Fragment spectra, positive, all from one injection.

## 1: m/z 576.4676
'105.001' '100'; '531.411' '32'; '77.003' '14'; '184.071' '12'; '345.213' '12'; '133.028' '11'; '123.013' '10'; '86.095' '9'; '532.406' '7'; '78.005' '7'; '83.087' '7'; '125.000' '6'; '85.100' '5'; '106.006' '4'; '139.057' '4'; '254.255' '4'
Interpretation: Best ion formula, uncertain: C32H66NO5S+. tR 5.6 min.
Structure candidates for C32H62O5S [M+NH4]+, most likely first: CCCCCCCCCCCCCCOC(=O)CCS(=O)CCC(=O)OCCCCCCCCCCCC (in silico) 10%; not listed 90%
Peaks: 139.057: C8H11S+; 133.028: C8H5O2+; 105.001: C3H5O2S+; 85.100: C6H13+

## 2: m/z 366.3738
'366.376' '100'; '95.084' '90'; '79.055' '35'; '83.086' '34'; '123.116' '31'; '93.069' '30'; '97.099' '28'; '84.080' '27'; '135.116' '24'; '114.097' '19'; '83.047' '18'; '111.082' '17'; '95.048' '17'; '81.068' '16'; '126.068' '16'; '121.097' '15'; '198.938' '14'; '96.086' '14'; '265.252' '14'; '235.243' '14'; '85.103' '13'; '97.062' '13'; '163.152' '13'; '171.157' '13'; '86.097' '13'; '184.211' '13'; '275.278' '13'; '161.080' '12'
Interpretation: By mass alone: 135.116 C10H15+, 123.116 C9H15+, 84.080 C5H10N+, 83.086 C6H11+, 79.055 C6H7+. tR 5.2 min.

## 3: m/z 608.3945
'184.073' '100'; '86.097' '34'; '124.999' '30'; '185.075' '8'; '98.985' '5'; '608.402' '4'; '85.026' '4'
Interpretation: A weak lead: PC 22:1;O, C30H58NO9P, [M+H]+. tR 4.9 min.
Peaks: 98.985: H4O4P+; 86.097: C5H12N+

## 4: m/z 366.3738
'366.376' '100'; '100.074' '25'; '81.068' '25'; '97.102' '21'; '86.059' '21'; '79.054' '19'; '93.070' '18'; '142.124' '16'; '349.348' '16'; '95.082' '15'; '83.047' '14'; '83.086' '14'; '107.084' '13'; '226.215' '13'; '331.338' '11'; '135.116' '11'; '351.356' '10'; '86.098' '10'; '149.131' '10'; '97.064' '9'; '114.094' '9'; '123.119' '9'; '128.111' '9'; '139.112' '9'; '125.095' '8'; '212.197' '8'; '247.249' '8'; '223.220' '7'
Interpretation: By mass alone: 139.112 C9H15O+, 135.116 C10H15+, 97.102 C7H13+, 93.070 C7H9+, 86.059 C4H8NO+, 83.086 C6H11+, 79.054 C6H7+. tR 5.3 min.

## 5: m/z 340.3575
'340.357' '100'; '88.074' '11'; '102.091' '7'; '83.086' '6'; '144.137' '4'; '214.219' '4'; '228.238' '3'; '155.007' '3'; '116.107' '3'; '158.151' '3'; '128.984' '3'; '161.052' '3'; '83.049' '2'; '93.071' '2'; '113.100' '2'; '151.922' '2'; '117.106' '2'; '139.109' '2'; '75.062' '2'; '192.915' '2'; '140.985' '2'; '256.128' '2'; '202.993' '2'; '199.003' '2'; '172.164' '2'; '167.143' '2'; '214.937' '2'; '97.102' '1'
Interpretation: Likely formula C22H45NO ([M+H]+, ion C22H46NO+). tR 5.2 min.

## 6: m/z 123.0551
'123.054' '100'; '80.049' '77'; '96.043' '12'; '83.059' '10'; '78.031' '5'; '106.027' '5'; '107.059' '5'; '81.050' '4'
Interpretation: Likely Nicotinamide, NC(=O)c1cccnc1 (C6H6N2O, [M+H]+). tR 4.9 min.
Structure candidates for C6H6N2O [M+H]+, most likely first: Nicotinamide, NC(=O)c1cccnc1 89%; not listed 11%
Peaks: 123.054: precursor; 96.043: C5H6NO+ (loss of HCN); 80.049: C5H6N+ (loss of HNCO)

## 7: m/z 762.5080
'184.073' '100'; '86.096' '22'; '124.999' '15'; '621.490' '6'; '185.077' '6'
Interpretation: Best ion formula, uncertain: C41H74NNaO8P+. Likely class: Glycerophospholipids. tR 5.2 min.
Peaks: 86.096: C5H12N+

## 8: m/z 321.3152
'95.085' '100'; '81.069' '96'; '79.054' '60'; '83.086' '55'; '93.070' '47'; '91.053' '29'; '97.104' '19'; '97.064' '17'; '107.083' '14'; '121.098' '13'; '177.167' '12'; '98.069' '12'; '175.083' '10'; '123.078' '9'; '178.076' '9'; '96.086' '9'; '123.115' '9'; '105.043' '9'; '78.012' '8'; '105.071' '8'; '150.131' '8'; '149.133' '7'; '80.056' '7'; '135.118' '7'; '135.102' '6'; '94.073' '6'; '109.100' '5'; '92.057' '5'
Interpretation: Composition C22H41O+; not identified further. This scan alone may not settle the call. tR 4.8 min.
Peaks: 149.133: C11H17+ (loss of C11H24O); 123.115: C9H15+ (loss of C13H26O); 109.100: C8H13+; 97.064: C6H9O+; 95.085: C7H11+; 93.070: C7H9+; 91.053: C7H7+; 81.069: C6H9+; 79.054: C6H7+

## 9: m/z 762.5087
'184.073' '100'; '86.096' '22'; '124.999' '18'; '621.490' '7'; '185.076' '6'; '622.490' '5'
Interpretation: Composition C43H73NO8P+; not identified further. This scan alone may not settle the call. tR 5.2 min.
Peaks: 86.096: C5H12N+

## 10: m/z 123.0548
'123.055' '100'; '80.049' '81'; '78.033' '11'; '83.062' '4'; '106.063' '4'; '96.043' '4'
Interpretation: Likely Nicotinamide, NC(=O)c1cccnc1 (C6H6N2O, [M+H]+). tR 4.9 min.
Structure candidates for C6H6N2O [M+H]+, most likely first: Nicotinamide, NC(=O)c1cccnc1 88%; not listed 12%
Peaks: 123.055: precursor; 96.043: C5H6NO+ (loss of HCN); 80.049: C5H6N+ (loss of HNCO); 78.033: C5H4N+ (loss of CH3NO)

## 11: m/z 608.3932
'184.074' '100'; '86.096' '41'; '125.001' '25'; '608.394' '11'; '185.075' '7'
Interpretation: A weak lead: PC 22:1;O, C30H58NO9P, [M+H]+. tR 4.8 min.
Peaks: 608.394: precursor; 86.096: C5H12N+

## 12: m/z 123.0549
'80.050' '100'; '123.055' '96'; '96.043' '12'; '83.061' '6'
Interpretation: Likely Nicotinamide, NC(=O)c1cccnc1 (C6H6N2O, [M+H]+). Likely class: Pyridines and derivatives. tR 4.9 min.
Structure candidates for C6H6N2O [M+H]+, most likely first: Nicotinamide, NC(=O)c1cccnc1 88%; not listed 12%
Peaks: 123.055: precursor; 96.043: C5H6NO+ (loss of HCN); 80.050: C5H6N+ (loss of HNCO)

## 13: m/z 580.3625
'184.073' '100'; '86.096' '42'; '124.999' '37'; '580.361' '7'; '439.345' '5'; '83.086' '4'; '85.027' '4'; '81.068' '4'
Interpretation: Best ion formula, uncertain: C28H55NO9P+. tR 4.9 min.
Peaks: 580.361: precursor; 86.096: C5H12N+; 85.027: C4H5O2+; 83.086: C6H11+

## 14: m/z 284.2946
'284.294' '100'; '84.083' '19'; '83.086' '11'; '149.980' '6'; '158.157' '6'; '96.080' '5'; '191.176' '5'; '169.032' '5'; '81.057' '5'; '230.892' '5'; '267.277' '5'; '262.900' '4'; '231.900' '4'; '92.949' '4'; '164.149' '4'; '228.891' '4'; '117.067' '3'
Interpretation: Best ion formula, uncertain: C18H38NO+. tR 4.8 min.

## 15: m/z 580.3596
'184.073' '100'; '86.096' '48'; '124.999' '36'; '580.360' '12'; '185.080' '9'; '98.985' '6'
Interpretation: Likely formula C28H54NO9P ([M+H]+, ion C28H55NO9P+). Likely class: Glycerophospholipids. tR 4.9 min.
Peaks: 580.360: precursor; 185.080: C9H13O4+; 86.096: C5H12N+

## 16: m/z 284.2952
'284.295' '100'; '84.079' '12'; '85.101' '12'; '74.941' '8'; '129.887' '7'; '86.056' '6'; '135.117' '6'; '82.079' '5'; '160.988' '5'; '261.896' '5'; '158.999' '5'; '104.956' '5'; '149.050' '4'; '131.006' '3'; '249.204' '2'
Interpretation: Likely formula C18H37NO ([M+H]+, ion C18H38NO+). tR 4.8 min.

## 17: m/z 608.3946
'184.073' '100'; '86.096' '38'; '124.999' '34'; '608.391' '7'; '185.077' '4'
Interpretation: A weak lead: PC 22:1;O, C30H58NO9P, [M+H]+. tR 4.9 min.
Peaks: 608.391: precursor; 86.096: C5H12N+

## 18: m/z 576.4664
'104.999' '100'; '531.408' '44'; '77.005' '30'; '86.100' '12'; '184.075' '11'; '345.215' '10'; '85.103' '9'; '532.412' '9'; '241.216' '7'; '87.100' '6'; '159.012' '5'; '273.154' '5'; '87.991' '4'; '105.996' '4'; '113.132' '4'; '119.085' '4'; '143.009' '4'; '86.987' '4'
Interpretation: Best ion formula, uncertain: C32H66NO5S+. tR 5.7 min.
Structure candidates for C32H62O5S [M+NH4]+, most likely first: CCCCCCCCCCCCCCOC(=O)CCS(=O)CCC(=O)OCCCCCCCCCCCC (in silico) 10%; not listed 90%
Peaks: 531.408: C30H59O5S+ (loss of C2H7N); 241.216: C15H29O2+; 119.085: C9H11+; 113.132: C8H17+; 104.999: C3H5O2S+; 77.005: C2H5OS+

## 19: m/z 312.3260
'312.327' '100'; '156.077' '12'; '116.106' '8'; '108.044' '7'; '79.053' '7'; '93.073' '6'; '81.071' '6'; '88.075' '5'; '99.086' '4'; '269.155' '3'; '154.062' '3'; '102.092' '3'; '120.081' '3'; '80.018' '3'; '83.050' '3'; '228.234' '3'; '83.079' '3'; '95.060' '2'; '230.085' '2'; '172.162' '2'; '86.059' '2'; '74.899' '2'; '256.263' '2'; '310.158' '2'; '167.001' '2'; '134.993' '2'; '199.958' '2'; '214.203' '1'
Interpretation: Precursor loses C4H8 to 256.263. By mass alone: 95.060 C5H7N2+, 88.075 C4H10NO+, 86.059 C4H8NO+. tR 4.7 min.

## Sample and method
Organism or sample type: Mus musculus
Mass spectrometer: maXis
Sample: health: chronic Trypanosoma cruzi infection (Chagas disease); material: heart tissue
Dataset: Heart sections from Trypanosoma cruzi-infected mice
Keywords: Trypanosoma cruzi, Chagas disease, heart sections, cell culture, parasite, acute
